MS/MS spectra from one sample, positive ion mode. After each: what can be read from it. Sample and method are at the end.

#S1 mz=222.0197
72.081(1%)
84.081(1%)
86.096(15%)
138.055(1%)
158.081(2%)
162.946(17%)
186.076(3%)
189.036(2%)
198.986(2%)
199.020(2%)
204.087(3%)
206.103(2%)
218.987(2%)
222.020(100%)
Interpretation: Neutral losses: C3H9N to 162.946. Ion formula probably C5H13KNO4S+. (p = 0.60). Observed at 0.3 min.
Candidates for C5H13NO4S [M+K]+, with the chance of each: choline sulfate, C[N+](C)(C)CCOS(=O)(=O)[O-]: 47%; other: 53%

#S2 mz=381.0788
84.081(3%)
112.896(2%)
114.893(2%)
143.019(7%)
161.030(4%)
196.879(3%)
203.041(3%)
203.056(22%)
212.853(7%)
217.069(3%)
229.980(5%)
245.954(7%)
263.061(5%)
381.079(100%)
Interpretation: Low-mass fragments fit 84.081 C5H10N+. Observed at 0.3 min.

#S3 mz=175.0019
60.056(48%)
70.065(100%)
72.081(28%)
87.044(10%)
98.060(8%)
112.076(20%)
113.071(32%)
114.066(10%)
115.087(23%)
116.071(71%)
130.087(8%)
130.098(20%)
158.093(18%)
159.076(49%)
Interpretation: Not annotated. Observed at 0.3 min.

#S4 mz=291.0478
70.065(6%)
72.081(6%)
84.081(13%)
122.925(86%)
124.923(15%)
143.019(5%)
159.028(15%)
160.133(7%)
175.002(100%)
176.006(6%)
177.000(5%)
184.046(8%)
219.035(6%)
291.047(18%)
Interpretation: Low-mass fragments fit 84.081 C5H10N+, 72.081 C4H10N+, 70.065 C4H8N+. Observed at 0.3 min.

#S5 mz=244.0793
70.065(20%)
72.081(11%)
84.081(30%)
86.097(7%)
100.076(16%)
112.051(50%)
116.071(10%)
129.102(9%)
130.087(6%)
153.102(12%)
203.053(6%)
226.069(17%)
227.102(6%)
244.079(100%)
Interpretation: Neutral losses: H2O to 226.069. C8H15NNaO6+; most likely C8H15NO6 as [M+Na]+. No structure assigned. Class: Organooxygen compounds. (p = 0.84). Observed at 0.3 min.
Candidates for C8H15NO6 [M+Na]+, with the chance of each: N-acetylglucosamine, CC(=O)NC1C(O)OC(CO)C(O)C1O: 25%; CN(C=O)C1C(O)OC(CO)C(O)C1O: 14%; N-Acetyl-D-Mannosamine, CC(=O)NC(C=O)C(O)C(O)C(O)CO: 9%; other: 52%

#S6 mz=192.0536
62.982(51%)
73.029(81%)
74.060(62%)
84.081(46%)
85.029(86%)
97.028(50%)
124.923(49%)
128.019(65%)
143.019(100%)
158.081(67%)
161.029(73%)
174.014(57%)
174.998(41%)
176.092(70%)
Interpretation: Ion formula C7H11KN3O+; adduct and structure open. This ion alone may not settle the call. Much of the strong signal is not assigned to this ion. Observed at 0.3 min.

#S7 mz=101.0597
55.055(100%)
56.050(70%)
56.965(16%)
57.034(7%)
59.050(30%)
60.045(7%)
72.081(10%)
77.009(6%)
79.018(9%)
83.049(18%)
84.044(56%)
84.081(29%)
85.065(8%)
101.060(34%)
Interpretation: Neutral losses: H2O to 83.049, C2H2O to 59.050, CH2O2 to 55.055. Low-mass fragments fit 60.045 C2H6NO+, 59.050 C3H7O+, 57.034 C3H5O+, 56.050 C3H6N+, 55.055 C4H7+. Observed at 0.3 min.

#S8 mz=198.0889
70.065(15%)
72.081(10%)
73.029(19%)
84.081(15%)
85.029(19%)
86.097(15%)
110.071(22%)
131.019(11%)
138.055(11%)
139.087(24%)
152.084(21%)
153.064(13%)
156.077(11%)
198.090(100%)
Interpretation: Neutral losses: CH2O2 to 152.084. Low-mass fragments fit 86.097 C5H12N+, 85.029 C4H5O2+, 84.081 C5H10N+, 73.029 C3H5O2+, 72.081 C4H10N+, 70.065 C4H8N+. Possible markers: 86.097 (leucine or isoleucine immonium), 84.081 (lysine or pipecolate immonium), 70.065 (proline immonium). Observed at 0.4 min.

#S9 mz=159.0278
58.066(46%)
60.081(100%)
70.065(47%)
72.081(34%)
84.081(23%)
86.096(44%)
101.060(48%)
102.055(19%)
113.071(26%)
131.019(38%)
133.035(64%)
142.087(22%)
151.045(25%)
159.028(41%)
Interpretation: Unassigned. Observed at 0.4 min.

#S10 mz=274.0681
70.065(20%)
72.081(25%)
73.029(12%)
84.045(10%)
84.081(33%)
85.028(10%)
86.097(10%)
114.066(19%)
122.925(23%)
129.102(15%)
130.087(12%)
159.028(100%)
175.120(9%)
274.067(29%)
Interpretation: Low-mass fragments fit 86.097 C5H12N+, 85.028 C4H5O2+, 84.081 C5H10N+, 84.045 C4H6NO+, 73.029 C3H5O2+, 72.081 C4H10N+, 70.065 C4H8N+. Possible markers: 84.081 (lysine or pipecolate immonium), 70.065 (proline immonium). Candidate ion formulas, none certain: C7H17NO8P+ 0.16. Observed at 0.4 min.

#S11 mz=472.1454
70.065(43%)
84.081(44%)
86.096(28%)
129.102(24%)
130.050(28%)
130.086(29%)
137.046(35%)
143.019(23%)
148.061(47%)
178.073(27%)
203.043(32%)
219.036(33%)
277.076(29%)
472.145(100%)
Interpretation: C17H31KN5O4S2+; most likely C17H31N5O4S2 as [M+K]+. No structure assigned. This ion alone may not settle the call. (p = 0.78). Observed at 0.4 min.

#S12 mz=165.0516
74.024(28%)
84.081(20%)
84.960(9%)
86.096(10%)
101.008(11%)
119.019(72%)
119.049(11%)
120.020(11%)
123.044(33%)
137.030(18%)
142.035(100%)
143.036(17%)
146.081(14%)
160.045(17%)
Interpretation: Low-mass fragments fit 74.024 C2H4NO2+. Observed at 0.4 min.

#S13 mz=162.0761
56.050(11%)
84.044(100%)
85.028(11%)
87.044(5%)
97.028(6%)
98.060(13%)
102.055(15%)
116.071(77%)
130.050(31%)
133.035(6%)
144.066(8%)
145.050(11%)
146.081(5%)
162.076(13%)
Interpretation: Neutral losses: CH4O to 130.050, CH2O2 to 116.071, C2H4O2 to 102.055, CH2O2 + H2O to 98.060. [M+H]+ of C6H11NO4, probably Glutamic acid gamma methyl ester, COC(=O)CCC(N)C(=O)O. Class: Carboxylic acids and derivatives. (p = 0.83). Observed at 0.4 min.
Candidates for C6H11NO4 [M+H]+, with the chance of each: Glutamic acid gamma methyl ester, COC(=O)CCC(N)C(=O)O: 83%; other: 17%

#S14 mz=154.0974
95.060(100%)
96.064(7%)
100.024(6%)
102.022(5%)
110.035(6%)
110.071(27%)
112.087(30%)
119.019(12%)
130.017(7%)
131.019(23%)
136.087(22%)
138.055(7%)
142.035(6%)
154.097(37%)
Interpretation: Neutral losses: H2O to 136.087, C2H2O to 112.087. [M+H]+ of C7H11N3O, probably N-Acetylhistamine, CC(=O)NCCc1c[nH]cn1. (p = 0.70). Observed at 0.4 min.
Candidates for C7H11N3O [M+H]+, with the chance of each: N-Acetylhistamine, CC(=O)NCCc1c[nH]cn1: 70%; other: 30%

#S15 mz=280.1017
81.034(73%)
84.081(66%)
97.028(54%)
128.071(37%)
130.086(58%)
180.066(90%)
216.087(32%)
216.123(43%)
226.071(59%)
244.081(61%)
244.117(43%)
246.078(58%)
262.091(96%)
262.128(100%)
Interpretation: Neutral losses: H2O to 262.091, 2 H2O to 244.081, 3 H2O to 226.071, CH2O2 + H2O to 216.087. C10H18NO8+; most likely C10H17NO8 as [M+H]+. No structure assigned. This scan alone may not settle the call. (p = 0.91). Observed at 0.4 min.
Candidates for C10H17NO8 [M+H]+, with the chance of each: O=C(O)CCC(NCC1(O)OCC(O)C1O)C(=O)O (in silico): 7%; O=C(O)CCC(NCC(=O)C(O)C(O)CO)C(=O)O (in silico): 4%; NC(CCC(=O)O)C(=O)OCC1OC(O)C(O)C1O: 3%; other: 86%

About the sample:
Source: Mus musculus
Instrument: Q-Exactive
Study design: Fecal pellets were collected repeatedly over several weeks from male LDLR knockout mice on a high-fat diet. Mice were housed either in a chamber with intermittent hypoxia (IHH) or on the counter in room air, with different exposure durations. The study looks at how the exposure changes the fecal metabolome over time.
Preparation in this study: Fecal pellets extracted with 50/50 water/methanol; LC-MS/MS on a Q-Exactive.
Medium: high-fat diet
Treatment: room air control
Extract: 50/50 water/methanol
Genotype: LDLR knockout
Dose: 4 weeks
Latitude and longitude as deposited: 32.84 N, 117.26 W
Setting: On counter
Cage: 11
Time: collection 1
Material: feces
Study: Mouse Fecal Metabolites
